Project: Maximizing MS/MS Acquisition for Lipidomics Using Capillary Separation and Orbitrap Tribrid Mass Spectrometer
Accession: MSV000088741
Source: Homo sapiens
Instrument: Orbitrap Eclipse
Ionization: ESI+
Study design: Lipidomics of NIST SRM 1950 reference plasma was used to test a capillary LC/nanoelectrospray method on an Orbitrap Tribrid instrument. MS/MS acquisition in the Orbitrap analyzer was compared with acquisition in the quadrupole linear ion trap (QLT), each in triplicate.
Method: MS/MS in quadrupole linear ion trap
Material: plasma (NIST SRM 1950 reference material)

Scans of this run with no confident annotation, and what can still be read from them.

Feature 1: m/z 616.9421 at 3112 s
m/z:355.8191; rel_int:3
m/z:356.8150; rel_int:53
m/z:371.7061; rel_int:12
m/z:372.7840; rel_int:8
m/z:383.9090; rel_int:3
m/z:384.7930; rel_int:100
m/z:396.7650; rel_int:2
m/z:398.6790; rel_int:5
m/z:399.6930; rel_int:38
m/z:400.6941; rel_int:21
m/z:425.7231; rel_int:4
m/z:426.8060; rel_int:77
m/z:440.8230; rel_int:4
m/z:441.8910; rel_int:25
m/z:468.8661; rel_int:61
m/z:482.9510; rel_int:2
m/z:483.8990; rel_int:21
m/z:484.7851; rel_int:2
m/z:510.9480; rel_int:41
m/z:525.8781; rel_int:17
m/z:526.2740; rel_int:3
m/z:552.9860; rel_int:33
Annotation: Reads as inorganic or metal-containing ion.

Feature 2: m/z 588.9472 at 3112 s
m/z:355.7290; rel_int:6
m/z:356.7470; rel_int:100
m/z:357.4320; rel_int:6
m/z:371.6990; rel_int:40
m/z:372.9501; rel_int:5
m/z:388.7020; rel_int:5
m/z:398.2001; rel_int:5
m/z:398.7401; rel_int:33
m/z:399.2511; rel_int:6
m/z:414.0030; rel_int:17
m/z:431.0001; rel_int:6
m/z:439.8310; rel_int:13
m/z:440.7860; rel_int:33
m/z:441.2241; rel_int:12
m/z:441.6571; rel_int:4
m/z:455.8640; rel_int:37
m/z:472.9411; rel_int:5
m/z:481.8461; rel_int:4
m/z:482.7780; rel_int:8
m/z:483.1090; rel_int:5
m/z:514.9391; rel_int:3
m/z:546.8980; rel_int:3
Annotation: Reads as inorganic or metal-containing ion.

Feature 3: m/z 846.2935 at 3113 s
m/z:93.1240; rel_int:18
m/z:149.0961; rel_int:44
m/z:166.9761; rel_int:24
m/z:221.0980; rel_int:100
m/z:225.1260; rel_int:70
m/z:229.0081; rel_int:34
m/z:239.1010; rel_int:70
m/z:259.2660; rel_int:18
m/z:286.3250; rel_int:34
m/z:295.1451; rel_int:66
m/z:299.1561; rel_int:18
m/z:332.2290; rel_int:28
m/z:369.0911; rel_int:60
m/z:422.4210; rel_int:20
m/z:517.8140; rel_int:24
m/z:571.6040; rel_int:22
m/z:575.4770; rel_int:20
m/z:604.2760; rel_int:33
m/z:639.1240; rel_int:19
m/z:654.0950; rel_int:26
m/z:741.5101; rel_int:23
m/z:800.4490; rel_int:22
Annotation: No annotation.

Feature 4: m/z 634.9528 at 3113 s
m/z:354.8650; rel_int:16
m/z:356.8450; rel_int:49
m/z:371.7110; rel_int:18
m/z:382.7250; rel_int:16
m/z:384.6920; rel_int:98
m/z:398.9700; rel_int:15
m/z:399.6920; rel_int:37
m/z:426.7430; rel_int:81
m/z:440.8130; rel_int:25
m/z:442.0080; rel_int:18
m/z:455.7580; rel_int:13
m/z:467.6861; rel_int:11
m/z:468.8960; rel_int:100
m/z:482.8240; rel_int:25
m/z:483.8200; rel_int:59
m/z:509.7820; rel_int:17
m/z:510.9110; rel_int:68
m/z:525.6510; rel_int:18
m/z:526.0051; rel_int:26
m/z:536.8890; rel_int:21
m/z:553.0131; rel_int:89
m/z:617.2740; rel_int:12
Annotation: Reads as inorganic or metal-containing ion.

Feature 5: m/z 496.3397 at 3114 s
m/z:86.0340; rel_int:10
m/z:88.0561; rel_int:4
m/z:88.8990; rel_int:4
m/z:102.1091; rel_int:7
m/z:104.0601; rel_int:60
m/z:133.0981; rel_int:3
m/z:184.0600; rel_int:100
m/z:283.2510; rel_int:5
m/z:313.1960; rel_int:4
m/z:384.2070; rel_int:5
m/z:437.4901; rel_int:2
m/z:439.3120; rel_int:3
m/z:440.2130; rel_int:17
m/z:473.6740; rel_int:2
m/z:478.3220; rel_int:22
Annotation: Ion formula probably C24H51NO7P+.
Peak assignments: m/z 184.0600 C8H10NO4+

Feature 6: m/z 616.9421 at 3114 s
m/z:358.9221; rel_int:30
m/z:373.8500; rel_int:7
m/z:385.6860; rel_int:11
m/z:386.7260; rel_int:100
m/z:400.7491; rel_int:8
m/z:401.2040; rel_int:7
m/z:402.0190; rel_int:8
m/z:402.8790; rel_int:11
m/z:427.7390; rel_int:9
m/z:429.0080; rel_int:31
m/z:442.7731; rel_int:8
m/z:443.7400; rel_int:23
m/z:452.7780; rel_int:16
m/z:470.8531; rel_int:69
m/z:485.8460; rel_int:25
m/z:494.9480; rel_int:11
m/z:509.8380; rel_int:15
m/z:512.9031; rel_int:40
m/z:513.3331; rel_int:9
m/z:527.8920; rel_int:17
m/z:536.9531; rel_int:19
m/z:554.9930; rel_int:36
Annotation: Reads as inorganic or metal-containing ion.

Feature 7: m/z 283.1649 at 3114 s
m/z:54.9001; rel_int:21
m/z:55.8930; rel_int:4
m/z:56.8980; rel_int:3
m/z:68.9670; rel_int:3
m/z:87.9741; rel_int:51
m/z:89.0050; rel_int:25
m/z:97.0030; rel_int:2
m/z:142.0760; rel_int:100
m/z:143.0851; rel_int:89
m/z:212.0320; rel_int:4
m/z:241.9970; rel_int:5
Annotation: Ion formula probably C14H23N2O4+. This scan alone may not settle the call. Some main peaks are unassigned, so the spectrum may be mixed.

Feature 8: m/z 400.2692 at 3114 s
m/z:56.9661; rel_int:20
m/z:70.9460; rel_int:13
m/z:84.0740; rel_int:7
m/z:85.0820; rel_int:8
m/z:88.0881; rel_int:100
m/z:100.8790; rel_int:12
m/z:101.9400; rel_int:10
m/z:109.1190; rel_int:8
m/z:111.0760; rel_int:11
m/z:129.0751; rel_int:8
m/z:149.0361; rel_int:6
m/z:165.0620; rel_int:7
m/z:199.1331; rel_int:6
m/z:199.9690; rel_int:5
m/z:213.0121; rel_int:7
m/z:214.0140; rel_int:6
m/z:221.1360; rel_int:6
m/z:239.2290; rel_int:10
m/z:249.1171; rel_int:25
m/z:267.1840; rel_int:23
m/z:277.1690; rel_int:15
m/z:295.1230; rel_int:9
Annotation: Ion formula probably C21H38NO6+.

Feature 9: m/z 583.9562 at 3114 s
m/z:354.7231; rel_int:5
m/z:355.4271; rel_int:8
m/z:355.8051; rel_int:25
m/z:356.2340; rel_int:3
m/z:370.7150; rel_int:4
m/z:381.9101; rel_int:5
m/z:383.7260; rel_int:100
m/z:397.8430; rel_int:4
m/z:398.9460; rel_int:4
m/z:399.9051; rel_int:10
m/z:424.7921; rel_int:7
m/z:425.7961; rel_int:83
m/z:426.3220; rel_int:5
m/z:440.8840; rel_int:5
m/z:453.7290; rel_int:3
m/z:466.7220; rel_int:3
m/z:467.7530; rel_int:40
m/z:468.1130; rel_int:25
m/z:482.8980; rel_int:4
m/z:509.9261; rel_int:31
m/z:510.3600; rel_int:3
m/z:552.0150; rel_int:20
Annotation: Reads as inorganic or metal-containing ion.

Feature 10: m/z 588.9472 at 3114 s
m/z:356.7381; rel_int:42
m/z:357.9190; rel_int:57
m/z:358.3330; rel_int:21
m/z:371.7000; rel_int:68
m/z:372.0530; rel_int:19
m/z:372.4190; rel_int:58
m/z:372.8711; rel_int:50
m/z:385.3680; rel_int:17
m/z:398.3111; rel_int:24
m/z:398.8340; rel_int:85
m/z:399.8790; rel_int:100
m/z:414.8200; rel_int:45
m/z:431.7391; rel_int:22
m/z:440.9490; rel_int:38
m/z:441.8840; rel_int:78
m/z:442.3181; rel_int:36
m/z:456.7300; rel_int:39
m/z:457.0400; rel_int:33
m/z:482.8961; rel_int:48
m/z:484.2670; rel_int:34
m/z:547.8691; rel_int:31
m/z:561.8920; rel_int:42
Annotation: Reads as inorganic or metal-containing ion.

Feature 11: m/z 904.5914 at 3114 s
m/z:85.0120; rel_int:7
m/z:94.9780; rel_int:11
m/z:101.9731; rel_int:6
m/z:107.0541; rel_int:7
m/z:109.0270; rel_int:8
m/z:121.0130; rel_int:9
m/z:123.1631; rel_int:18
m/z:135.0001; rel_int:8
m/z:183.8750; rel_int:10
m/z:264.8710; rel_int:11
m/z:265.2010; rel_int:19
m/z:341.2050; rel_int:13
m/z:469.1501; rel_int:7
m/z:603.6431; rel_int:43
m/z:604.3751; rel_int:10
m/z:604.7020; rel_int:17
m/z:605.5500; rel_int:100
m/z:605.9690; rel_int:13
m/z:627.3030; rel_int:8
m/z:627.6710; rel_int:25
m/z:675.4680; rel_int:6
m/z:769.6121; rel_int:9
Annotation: A weak lead: PI 38:4, C47H83O13P, [M+NH4]+.
Peak assignments: m/z 121.0130 C3H5O5+ | m/z 265.2010 C13H29O5+ | m/z 603.6431 C42H83O+ | m/z 605.5500 C39H73O4+

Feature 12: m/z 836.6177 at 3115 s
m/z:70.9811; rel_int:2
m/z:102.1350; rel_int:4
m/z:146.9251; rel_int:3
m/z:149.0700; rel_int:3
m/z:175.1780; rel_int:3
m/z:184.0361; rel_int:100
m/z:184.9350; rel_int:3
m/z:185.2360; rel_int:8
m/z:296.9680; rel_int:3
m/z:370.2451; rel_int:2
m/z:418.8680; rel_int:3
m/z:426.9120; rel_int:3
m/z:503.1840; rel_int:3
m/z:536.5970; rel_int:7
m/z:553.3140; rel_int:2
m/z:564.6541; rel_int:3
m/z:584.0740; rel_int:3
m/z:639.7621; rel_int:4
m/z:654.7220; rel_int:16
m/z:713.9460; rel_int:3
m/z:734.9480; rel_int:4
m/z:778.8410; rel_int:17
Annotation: A weak lead: PC 40:5, C48H86NO8P, [M+H]+. This scan alone may not settle the call.
Peak assignments: m/z 184.0361 C4H11NO5P+

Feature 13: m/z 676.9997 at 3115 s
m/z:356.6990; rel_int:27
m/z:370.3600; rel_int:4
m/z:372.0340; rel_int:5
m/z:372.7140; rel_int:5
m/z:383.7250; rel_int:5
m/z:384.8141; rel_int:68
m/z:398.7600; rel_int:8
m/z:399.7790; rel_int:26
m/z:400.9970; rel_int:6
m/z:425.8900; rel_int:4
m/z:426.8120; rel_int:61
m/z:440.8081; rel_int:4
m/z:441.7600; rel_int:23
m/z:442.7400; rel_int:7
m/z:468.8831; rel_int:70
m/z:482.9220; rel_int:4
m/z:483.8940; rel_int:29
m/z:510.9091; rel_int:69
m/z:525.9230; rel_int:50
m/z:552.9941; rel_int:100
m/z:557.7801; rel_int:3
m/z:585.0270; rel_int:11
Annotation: Reads as inorganic or metal-containing ion.

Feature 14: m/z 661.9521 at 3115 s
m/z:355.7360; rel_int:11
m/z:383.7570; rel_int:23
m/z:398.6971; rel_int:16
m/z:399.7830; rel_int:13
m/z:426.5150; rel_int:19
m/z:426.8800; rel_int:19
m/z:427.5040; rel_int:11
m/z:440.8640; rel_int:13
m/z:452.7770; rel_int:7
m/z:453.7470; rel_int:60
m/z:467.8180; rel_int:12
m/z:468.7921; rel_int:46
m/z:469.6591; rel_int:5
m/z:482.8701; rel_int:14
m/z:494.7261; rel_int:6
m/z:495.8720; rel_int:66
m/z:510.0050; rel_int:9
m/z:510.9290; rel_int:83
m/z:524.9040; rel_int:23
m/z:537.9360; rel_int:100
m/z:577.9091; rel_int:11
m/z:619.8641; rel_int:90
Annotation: Reads as inorganic or metal-containing ion.

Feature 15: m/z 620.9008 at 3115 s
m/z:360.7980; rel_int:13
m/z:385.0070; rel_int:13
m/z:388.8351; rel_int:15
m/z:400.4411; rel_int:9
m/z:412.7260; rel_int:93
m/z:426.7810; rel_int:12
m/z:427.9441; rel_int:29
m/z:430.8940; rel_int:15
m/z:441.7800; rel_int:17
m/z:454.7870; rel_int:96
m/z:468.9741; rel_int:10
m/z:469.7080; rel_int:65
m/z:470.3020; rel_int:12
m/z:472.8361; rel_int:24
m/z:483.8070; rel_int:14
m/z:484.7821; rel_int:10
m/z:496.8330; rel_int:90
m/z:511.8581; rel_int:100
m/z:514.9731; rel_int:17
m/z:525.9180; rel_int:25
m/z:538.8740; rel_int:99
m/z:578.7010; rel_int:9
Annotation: Reads as inorganic or metal-containing ion.

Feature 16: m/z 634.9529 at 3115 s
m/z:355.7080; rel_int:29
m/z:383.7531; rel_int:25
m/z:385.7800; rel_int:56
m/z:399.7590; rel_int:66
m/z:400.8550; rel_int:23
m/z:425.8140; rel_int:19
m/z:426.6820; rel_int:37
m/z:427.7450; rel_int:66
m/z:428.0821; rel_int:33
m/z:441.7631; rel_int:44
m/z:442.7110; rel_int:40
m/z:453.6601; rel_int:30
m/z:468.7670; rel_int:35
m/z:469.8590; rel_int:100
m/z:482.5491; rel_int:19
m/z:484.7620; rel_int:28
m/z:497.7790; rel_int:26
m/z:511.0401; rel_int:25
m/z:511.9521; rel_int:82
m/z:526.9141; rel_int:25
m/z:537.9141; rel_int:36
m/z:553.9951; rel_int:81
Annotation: Reads as inorganic or metal-containing ion.

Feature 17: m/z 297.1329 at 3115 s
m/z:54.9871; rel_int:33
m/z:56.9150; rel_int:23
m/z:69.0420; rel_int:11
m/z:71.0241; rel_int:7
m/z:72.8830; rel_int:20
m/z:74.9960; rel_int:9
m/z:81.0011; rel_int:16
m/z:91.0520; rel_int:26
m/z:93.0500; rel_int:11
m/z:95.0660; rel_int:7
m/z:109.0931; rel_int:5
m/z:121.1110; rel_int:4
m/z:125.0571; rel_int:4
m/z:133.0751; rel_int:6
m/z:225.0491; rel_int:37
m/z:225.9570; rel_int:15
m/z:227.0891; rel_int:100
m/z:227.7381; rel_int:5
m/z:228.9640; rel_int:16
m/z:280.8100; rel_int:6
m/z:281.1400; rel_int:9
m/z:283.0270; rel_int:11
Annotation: No annotation.

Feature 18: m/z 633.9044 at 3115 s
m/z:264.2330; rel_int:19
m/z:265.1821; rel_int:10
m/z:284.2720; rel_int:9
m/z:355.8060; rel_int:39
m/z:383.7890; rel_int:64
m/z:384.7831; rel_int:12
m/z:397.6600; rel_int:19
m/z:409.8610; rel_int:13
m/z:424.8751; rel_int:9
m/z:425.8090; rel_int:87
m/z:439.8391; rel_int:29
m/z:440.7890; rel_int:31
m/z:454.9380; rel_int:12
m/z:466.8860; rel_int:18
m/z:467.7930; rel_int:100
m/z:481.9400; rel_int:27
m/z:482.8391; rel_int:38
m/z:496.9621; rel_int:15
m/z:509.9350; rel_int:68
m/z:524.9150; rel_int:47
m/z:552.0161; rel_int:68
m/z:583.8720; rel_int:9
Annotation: Reads as inorganic or metal-containing ion.

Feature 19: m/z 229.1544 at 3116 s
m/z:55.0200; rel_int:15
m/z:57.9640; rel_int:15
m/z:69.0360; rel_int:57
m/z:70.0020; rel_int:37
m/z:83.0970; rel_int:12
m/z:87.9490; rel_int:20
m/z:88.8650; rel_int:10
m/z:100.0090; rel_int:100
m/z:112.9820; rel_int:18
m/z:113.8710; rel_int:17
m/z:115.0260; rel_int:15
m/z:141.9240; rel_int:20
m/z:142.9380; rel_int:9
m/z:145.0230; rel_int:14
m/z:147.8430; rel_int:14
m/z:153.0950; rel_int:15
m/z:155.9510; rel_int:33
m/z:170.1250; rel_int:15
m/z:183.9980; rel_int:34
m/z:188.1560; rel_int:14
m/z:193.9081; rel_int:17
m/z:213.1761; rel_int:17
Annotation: Ion formula probably C11H21N2O3+. This scan alone may not settle the call. Some main peaks are unassigned, so the spectrum may be mixed.

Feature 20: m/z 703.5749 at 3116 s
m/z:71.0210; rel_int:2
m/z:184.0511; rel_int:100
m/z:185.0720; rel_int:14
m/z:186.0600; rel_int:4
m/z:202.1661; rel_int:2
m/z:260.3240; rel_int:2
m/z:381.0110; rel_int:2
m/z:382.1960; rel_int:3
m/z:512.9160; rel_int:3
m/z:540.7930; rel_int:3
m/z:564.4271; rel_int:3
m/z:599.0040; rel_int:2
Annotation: Ion formula probably C39H80N2O6P+.

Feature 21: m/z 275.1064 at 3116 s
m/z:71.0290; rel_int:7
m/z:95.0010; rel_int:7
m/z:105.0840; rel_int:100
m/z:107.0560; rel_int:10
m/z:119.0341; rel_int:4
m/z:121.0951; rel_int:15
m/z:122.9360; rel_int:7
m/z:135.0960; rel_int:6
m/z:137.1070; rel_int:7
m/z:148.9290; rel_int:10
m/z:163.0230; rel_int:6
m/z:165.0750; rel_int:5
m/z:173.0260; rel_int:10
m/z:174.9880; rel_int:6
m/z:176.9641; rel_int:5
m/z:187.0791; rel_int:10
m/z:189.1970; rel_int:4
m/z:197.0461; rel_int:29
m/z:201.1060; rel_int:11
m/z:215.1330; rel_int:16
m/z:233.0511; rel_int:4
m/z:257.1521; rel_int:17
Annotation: Losses from the precursor: C2H2O3 to 201.1060.

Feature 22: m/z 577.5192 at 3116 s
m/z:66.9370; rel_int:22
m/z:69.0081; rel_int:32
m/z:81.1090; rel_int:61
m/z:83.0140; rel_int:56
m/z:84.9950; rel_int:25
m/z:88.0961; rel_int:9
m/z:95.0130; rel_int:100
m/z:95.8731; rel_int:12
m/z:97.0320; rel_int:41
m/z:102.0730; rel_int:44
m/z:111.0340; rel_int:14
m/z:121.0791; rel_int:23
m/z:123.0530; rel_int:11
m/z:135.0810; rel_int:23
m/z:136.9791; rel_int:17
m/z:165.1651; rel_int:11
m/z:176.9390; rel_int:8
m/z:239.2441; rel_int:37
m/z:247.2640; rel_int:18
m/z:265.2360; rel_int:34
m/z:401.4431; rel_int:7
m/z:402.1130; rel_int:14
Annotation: Not annotated.
